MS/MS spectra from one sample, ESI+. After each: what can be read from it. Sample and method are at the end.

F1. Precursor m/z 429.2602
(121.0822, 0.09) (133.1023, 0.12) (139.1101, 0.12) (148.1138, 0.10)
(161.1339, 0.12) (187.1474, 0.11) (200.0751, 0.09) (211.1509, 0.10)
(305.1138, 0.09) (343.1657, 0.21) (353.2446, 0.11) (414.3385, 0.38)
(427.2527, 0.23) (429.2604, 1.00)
Tentative composition C24H38NaO5+. A better scan would help confirm this. tR 6.0 min.

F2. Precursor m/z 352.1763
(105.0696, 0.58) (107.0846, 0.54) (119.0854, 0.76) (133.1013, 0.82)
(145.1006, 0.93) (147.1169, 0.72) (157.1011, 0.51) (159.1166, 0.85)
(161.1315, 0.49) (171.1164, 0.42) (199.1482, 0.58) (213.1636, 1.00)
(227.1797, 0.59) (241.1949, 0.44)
Tentative composition C18H26NO6+. The call may need more than this one scan. tR 6.0 min.
Assigned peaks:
- 105.0696: C8H9+
- 107.0846: C8H11+
- 119.0854: C9H11+
- 133.1013: C10H13+
- 145.1006: C11H13+
- 147.1169: C11H15+
- 157.1011: C12H13+ loss of C6H13NO6
- 159.1166: C12H15+ loss of C6H11NO6
- 161.1315: C12H17+ loss of C6H9NO6
- 171.1164: C13H15+ loss of C5H11NO6
- 199.1482: C15H19+ loss of C3H7NO6
- 213.1636: C16H21+ loss of C2H5NO6
- 227.1797: C17H23+ loss of CH3NO6

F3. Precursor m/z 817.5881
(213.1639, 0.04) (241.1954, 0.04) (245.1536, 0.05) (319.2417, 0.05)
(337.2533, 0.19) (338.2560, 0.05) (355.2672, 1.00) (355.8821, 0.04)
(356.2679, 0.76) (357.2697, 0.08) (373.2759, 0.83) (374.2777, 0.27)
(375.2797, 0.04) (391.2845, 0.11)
Ion formula C48H81O10+; adduct and structure open. Class: Steroids and steroid derivatives. tR 6.0 min.
Assigned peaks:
- 213.1639: C16H21+
- 245.1536: C16H21O2+
- 319.2417: C24H31+
- 337.2533: C24H33O+
- 373.2759: C24H37O3+
- 391.2845: C24H39O4+

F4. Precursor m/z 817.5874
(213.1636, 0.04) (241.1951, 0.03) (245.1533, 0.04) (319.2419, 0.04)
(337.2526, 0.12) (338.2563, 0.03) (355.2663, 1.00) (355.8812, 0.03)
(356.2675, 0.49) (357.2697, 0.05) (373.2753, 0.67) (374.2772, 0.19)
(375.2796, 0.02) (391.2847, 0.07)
Ion formula C48H81O10+; adduct and structure open. Class: Steroids and steroid derivatives. tR 6.1 min.
Assigned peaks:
- 337.2526: C24H33O+
- 373.2753: C24H37O3+
- 391.2847: C24H39O4+

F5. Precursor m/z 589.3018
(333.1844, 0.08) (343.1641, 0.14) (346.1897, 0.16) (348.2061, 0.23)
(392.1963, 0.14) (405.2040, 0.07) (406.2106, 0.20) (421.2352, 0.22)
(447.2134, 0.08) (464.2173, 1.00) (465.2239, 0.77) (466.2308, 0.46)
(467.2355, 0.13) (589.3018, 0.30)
Likely formula C33H40N4O6 ([M+H]+, ion C33H41N4O6+). Class: Tetrapyrroles and derivatives. tR 6.1 min.
Assigned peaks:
- 333.1844: C23H25O2+
- 343.1641: C19H23N2O4+
- 346.1897: C22H24N3O+
- 348.2061: C22H26N3O+
- 406.2106: C24H28N3O3+ loss of C9H13NO3
- 447.2134: C28H31O5+ loss of C5H10N4O
- 465.2239: C28H33O6+ loss of C5H8N4
- 466.2308: C26H32N3O5+ loss of C7H9NO
- 589.3018: C33H41N4O6+ (precursor)
Candidates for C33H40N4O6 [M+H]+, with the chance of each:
- CC=C1C(=CC2=NC(=Cc3[nH]c(CC4NC(=O)C(CC)=C4C)c(C)c3CCC(=O)O)C(CCC(=O)O)=C2C)NC(=O)C1C (in silico): 0.13
- not listed: 0.87

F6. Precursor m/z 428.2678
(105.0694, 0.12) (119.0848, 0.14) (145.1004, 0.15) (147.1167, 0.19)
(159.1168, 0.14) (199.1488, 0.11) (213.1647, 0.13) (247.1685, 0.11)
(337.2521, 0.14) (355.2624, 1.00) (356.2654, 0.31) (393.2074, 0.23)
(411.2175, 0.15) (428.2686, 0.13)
Small ions: 159.1168 C12H15+, 147.1167 C11H15+. tR 6.1 min.

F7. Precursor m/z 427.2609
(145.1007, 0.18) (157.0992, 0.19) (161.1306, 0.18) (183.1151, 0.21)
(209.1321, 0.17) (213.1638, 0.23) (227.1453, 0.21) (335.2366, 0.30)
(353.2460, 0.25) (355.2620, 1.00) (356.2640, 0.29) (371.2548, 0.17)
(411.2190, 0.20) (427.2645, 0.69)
Ranked ion formulas (unconfirmed): C22H39N2O4S+, score 0.13. tR 6.1 min.

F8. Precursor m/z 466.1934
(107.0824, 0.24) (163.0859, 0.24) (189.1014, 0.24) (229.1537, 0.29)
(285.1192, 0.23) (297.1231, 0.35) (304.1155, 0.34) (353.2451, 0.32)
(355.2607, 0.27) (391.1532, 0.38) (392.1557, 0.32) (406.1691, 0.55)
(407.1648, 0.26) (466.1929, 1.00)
Tentative composition C25H28N3O6+. A better scan would help confirm this. tR 6.3 min.
Assigned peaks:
- 107.0824: C3H11N2O2+
- 163.0859: C9H11N2O+
- 189.1014: C11H13N2O+
- 229.1537: C11H21N2O3+
- 297.1231: C17H17N2O3+ loss of C8H11NO3
- 304.1155: C16H18NO5+ loss of C9H10N2O
- 391.1532: C24H23O5+ loss of CH5N3O
- 392.1557: C22H22N3O4+ loss of C3H6O2
- 466.1929: C25H28N3O6+ (precursor)
Candidates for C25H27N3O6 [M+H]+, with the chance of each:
- Uroerythrin, C=CC1=C(C)C(=O)N=C1C=c1[nH]c(=Cc2[nH]c(O)c(C)c2CCC(=O)O)c(CCC(=O)O)c1C: 0.25
- C=CC1=C(C)C(=O)NC1=Cc1[nH]c(C=C2NC(=O)C(C)=C2CCC(=O)O)c(CCC(=O)O)c1C: 0.08
- C=CC1=C(C)C(=Cc2[nH]c(C=C3NC(=O)C(C)=C3CCC(=O)O)c(CCC(=O)O)c2C)NC1=O: 0.05
- C=Cc1c(C=c2[nH]c(=CC3=NC(=O)C(C)=C3CCC(=O)O)c(CCC(=O)O)c2C)[nH]c(O)c1C: 0.04
- C=CC1=C(C)C(C=c2[nH]c(=Cc3[nH]c(O)c(C)c3CCC(=O)O)c(CCC(=O)O)c2C)=NC1=O: 0.03
- not listed: 0.55

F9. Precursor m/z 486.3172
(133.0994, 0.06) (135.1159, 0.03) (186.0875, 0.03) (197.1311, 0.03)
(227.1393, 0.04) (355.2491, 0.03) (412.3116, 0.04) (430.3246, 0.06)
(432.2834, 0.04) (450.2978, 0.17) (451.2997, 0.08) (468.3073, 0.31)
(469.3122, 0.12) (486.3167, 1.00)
Ion formula C29H44NO5+; adduct and structure open. A better scan would help confirm this. tR 6.3 min.
Assigned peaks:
- 133.0994: C10H13+
- 135.1159: C10H15+
- 197.1311: C15H17+
- 355.2491: C20H35O5+ loss of C9H9N
- 450.2978: C29H40NO3+ loss of 2 H2O
- 468.3073: C29H42NO4+ loss of H2O
- 486.3167: C29H44NO5+ (precursor)

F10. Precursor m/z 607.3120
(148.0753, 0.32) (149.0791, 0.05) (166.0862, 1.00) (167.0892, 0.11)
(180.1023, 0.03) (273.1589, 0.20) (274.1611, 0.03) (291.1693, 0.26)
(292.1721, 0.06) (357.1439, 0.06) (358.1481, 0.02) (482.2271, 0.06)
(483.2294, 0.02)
Likely formula C33H42N4O7 ([M+H]+, ion C33H43N4O7+). Class: Tetrapyrroles and derivatives. tR 6.4 min.
Assigned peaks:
- 148.0753: C9H10NO+
- 166.0862: C9H12NO2+
- 273.1589: C16H21N2O2+
- 291.1693: C16H23N2O3+

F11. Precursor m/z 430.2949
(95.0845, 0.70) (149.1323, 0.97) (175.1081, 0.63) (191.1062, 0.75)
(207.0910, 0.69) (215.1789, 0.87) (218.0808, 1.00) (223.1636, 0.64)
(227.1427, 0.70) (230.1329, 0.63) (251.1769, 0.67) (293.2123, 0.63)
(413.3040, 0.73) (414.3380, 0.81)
Ion formula C26H40NO4+; adduct and structure open. A better scan would help confirm this. tR 6.4 min.

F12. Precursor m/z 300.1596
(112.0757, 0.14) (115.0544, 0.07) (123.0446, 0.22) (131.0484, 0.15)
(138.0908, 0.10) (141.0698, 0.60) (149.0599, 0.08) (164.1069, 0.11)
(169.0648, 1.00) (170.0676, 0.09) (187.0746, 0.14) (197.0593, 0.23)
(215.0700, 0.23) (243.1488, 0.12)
Likely formula C18H21NO3 ([M+H]+, ion C18H22NO3+). A better scan would help confirm this. tR 6.4 min.
Assigned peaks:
- 112.0757: C6H10NO+ loss of C12H12O2
- 115.0544: C9H7+ loss of C9H15NO3
- 123.0446: C7H7O2+ loss of C11H15NO
- 131.0484: C9H7O+ loss of C9H15NO2
- 138.0908: C8H12NO+ loss of C10H10O2
- 141.0698: C11H9+ loss of C7H13NO3
- 149.0599: C9H9O2+ loss of C9H13NO
- 164.1069: C10H14NO+ loss of C8H8O2
- 169.0648: C12H9O+ loss of C6H13NO2
- 187.0746: C12H11O2+ loss of C6H11NO
- 197.0593: C13H9O2+ loss of C5H13NO
- 215.0700: C13H11O3+ loss of C5H11N

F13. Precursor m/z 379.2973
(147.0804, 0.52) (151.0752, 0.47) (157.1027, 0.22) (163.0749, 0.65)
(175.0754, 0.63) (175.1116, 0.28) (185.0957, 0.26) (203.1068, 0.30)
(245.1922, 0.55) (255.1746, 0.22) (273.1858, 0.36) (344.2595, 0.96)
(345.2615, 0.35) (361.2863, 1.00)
Tentative composition C22H39N2O3+. tR 6.5 min.
Assigned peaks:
- 147.0804: C10H11O+
- 151.0752: C9H11O2+
- 163.0749: C10H11O2+
- 175.0754: C11H11O2+
- 175.1116: C12H15O+
- 185.0957: C13H13O+ loss of C9H26N2O2
- 203.1068: C13H15O2+ loss of C9H24N2O
- 344.2595: C22H34NO2+ loss of H2O + NH3
- 361.2863: C22H37N2O2+ loss of H2O

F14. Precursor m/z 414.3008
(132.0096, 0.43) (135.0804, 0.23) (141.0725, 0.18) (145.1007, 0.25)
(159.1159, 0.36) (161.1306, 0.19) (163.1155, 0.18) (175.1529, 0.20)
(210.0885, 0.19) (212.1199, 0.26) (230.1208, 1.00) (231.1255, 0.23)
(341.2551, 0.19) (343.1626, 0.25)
Ion formula C26H40NO3+; adduct and structure open. A better scan would help confirm this. Much of the strong signal is not assigned to this ion. tR 6.5 min.

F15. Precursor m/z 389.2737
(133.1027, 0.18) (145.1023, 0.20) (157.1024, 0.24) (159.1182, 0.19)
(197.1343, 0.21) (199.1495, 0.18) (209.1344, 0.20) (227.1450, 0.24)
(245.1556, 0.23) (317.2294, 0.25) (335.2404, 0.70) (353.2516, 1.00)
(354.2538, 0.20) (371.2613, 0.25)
Ranked ion formulas (unconfirmed): C21H41O4S+, score 0.19. Precursor loses H2O to 371.2613, 2 H2O to 353.2516, 3 H2O to 335.2404. tR 6.6 min.

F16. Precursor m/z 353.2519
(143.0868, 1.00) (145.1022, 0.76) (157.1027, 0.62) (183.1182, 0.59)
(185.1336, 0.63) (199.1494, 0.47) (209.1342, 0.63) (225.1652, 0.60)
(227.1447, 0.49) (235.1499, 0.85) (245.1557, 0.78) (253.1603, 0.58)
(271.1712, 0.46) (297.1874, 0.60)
Ranked ion formulas (unconfirmed): C21H37O2S+, score 0.78. Top candidate: [M+H]+ of C21H36O2S. If C21H37O2S+: main product ions: 297.1874 C17H29O2S+, 271.1712 C15H27O2S+, 253.1603 C15H25OS+, 245.1557 C13H25O2S+, 235.1499 C15H23S+, 227.1447 C13H23OS+, 225.1652 C14H25S+, 209.1342 C13H21S+, 199.1494 C12H23S+, 157.1027 C9H17S+, 145.1022 C11H13+. Precursor loses C4H8 to 297.1874. tR 6.6 min.

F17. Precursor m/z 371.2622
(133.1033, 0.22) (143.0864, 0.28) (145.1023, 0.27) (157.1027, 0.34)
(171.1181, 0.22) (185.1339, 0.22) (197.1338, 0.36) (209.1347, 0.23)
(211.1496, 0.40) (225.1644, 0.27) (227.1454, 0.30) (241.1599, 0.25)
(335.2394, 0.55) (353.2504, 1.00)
Ion formula C24H35O3+; adduct and structure open. Class: Steroids and steroid derivatives. tR 6.6 min.
Assigned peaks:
- 143.0864: C11H11+
- 145.1023: C11H13+
- 171.1181: C13H15+
- 185.1339: C14H17+ loss of C10H18O3
- 197.1338: C15H17+ loss of C9H18O3
- 211.1496: C16H19+ loss of C8H16O3
- 225.1644: C17H21+ loss of C7H14O3
- 241.1599: C17H21O+ loss of C7H14O2
- 335.2394: C24H31O+ loss of 2 H2O

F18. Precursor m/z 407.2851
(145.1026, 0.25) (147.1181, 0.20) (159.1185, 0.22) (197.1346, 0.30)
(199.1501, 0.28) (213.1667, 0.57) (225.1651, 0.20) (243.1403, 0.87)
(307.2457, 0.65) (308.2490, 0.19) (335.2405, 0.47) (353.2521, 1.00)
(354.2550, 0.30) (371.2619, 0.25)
Tentative composition C23H39N2O4+. A better scan would help confirm this. Much of the strong signal is not assigned to this ion. tR 6.6 min.

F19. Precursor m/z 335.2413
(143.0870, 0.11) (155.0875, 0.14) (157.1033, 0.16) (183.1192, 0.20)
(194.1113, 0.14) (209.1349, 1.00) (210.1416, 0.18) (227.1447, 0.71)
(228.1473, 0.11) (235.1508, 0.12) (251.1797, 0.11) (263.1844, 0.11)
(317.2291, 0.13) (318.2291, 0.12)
Ranked ion formulas (unconfirmed): C21H35OS+, score 0.71. If C21H35OS+: fragment formulas: 317.2291 C21H33S+, 263.1844 C17H27S+, 251.1797 C16H27S+, 235.1508 C15H23S+, 227.1447 C13H23OS+, 209.1349 C13H21S+, 183.1192 C11H19S+, 157.1033 C9H17S+, 155.0875 C9H15S+, 143.0870 C8H15S+. Precursor loses H2O to 317.2291. tR 6.6 min.

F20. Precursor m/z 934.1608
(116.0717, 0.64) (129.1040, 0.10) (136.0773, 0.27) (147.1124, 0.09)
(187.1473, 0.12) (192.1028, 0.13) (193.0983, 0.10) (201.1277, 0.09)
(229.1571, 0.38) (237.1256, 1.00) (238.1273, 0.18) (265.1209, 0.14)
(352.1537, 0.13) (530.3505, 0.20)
Small ions: 116.0717 C5H10NO2+. tR 6.7 min.

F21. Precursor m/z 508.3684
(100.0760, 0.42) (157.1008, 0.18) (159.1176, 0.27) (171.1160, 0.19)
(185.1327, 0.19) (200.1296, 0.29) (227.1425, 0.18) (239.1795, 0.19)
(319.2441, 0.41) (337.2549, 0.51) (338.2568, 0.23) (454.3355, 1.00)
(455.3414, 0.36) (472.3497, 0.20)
Ion formula C29H50NO6+; adduct and structure open. Class: Steroids and steroid derivatives. A better scan would help confirm this. tR 6.7 min.
Assigned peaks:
- 100.0760: C5H10NO+
- 157.1008: C12H13+
- 159.1176: C12H15+
- 171.1160: C13H15+
- 185.1327: C14H17+
- 200.1296: C10H18NO3+
- 227.1425: C16H19O+
- 239.1795: C18H23+
- 319.2441: C17H35O5+ loss of C12H15NO
- 337.2549: C17H37O6+ loss of C12H13N

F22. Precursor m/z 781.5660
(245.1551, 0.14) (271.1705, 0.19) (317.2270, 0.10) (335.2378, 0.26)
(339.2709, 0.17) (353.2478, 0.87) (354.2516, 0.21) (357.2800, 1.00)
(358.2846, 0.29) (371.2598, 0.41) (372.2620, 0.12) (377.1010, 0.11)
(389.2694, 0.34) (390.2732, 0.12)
Tentative composition C48H77O8+. Class: Steroids and steroid derivatives. tR 6.7 min.
Assigned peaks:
- 245.1551: C16H21O2+
- 271.1705: C18H23O2+
- 317.2270: C24H29+
- 335.2378: C24H31O+
- 339.2709: C24H35O+
- 353.2478: C24H33O2+
- 357.2800: C24H37O2+
- 371.2598: C24H35O3+
- 389.2694: C24H37O4+

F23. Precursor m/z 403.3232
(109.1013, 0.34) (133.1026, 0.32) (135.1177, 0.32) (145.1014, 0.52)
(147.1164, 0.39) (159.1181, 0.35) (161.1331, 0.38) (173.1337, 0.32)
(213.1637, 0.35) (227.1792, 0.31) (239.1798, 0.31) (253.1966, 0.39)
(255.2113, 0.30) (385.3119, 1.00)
Ion formula C26H43O3+; adduct and structure open. A better scan would help confirm this. tR 6.9 min.
Assigned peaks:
- 109.1013: C8H13+
- 135.1177: C10H15+
- 145.1014: C11H13+
- 147.1164: C11H15+
- 161.1331: C12H17+
- 173.1337: C13H17+
- 213.1637: C16H21+ loss of C10H22O3
- 227.1792: C17H23+ loss of C9H20O3
- 255.2113: C19H27+ loss of C7H16O3
- 385.3119: C26H41O2+ loss of H2O
Candidates, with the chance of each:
- CC(CCC(O)CCO)C1CCC2C3C(O)CC4CC(O)CCC4(C)C3CC(O)C12C as [M+H-2H2O]+: 0.18
- C=C1C(O)CC(=CC=C2CCCC3(C)C2CCC3C(C)CCCC(C)O)CC1O as [M+H]+: 0.05
- not listed: 0.77

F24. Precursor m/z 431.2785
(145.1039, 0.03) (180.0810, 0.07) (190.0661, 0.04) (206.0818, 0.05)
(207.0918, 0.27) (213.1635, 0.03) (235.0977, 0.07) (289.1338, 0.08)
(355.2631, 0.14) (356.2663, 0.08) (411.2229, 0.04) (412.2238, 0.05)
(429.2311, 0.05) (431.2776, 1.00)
Ion formula C24H40NaO5+; adduct and structure open. A better scan would help confirm this. tR 7.1 min.

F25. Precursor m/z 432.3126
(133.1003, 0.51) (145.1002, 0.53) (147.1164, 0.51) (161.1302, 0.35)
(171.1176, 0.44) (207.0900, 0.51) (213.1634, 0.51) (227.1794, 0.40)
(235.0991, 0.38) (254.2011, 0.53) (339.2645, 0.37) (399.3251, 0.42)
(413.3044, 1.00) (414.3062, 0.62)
Ion formula C26H42NO4+; adduct and structure open. Class: Steroids and steroid derivatives. A better scan would help confirm this. tR 7.3 min.
Assigned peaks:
- 133.1003: C10H13+
- 145.1002: C11H13+
- 147.1164: C11H15+
- 171.1176: C13H15+
- 213.1634: C16H21+
- 227.1794: C17H23+
- 339.2645: C24H35O+ loss of C2H7NO3

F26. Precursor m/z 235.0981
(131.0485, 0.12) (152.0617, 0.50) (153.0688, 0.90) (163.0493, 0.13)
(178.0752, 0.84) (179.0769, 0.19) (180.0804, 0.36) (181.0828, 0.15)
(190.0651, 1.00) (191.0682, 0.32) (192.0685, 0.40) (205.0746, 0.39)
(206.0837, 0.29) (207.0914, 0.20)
Likely formula C14H10N4 ([M+H]+, ion C14H11N4+). tR 7.4 min.

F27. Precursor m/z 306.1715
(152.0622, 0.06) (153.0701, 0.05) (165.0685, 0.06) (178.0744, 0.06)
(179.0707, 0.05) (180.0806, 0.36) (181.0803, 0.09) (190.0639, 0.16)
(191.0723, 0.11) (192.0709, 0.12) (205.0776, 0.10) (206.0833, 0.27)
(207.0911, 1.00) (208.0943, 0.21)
Likely formula C18H19N5 ([M+H]+, ion C18H20N5+). Class: Benzene and substituted derivatives. tR 7.4 min.
Assigned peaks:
- 153.0701: C12H9+ loss of C6H11N5
- 165.0685: C13H9+ loss of C5H11N5
- 180.0806: C13H10N+ loss of C5H10N4
- 190.0639: C14H8N+ loss of C4H12N4
- 205.0776: C14H9N2+ loss of C4H11N3
- 207.0911: C14H11N2+ loss of C4H9N3

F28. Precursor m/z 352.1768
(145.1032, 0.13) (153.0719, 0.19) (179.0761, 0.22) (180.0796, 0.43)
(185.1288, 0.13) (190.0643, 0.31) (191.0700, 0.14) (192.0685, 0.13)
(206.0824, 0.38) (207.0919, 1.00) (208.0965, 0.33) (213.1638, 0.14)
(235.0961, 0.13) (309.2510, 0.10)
Tentatively CC(C)C(NCc1ccc(-c2ccccc2-c2nn[nH]n2)cc1)C(=O)O (C19H21N5O2, [M+H]+). A better scan would help confirm this. tR 7.5 min.
Assigned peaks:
- 180.0796: C13H10N+ loss of C6H12N4O2
- 185.1288: C9H17N2O2+ loss of C10H5N3
- 190.0643: C14H8N+ loss of C5H14N4O2
- 207.0919: C14H11N2+ loss of C5H11N3O2
- 213.1638: C16H21+ loss of C3HN5O2
- 235.0961: C14H11N4+ loss of C5H11NO2
Candidates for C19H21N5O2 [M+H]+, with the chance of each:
- CC(C)C(NCc1ccc(-c2ccccc2-c2nn[nH]n2)cc1)C(=O)O: 0.56
- not listed: 0.44

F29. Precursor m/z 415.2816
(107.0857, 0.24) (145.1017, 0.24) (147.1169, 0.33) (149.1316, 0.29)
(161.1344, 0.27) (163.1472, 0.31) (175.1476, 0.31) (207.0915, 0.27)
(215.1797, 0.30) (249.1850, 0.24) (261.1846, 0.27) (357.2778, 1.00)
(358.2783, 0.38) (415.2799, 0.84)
[M+Na]+ of C24H40O4; probably ChenoDeoxyCholic acid, CC(CCC(=O)O)C1CCC2C3C(O)CC4CC(O)CCC4(C)C3CCC12C or a near isomer. Class: Steroids and steroid derivatives. tR 7.7 min.
Assigned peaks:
- 107.0857: C8H11+
- 145.1017: C11H13+
- 147.1169: C11H15+
- 149.1316: C11H17+
- 163.1472: C12H19+
- 175.1476: C13H19+
- 215.1797: C16H23+
- 249.1850: C16H25O2+ loss of C8H15NaO2
- 415.2799: C24H40NaO4+ (precursor)
Candidates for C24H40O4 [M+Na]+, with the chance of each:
- Deoxycholic acid, CC(CCC(=O)O)C1CCC2C3CCC4CC(O)CCC4(C)C3CC(O)C12C: 0.30
- ChenoDeoxyCholic acid, CC(CCC(=O)O)C1CCC2C3C(O)CC4CC(O)CCC4(C)C3CCC12C: 0.06
- CC(CCC(=O)O)C1CCC2C3CCC4CC(O)CCC4(C)C3C(O)CC12C: 0.05
- Hyodeoxycholic acid, CC(CCC(=O)O)C1CCC2C3CC(O)C4CC(O)CCC4(C)C3CCC12C: 0.03
- not listed: 0.56

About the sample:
Listed for the study as a whole: Homo sapiens, Rattus norvegicus
Acquired on: maXis
Preparation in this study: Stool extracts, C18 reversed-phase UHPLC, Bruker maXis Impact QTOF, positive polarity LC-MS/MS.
Material: stool
Method: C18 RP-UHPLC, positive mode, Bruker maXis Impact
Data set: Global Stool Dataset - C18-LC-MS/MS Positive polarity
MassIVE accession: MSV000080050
